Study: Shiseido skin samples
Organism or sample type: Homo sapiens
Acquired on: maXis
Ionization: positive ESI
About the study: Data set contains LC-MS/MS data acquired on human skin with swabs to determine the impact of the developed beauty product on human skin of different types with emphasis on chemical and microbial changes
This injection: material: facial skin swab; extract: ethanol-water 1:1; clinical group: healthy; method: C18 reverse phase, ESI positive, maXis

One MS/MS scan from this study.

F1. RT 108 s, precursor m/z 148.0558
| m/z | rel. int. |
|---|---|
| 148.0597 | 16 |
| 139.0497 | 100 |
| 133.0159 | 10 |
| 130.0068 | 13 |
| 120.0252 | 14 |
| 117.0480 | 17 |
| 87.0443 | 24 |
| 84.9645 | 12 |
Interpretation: Neutral losses: C2H4 to 120.0252. Fragments with one fitting formula: 87.0443 C4H7O2+.
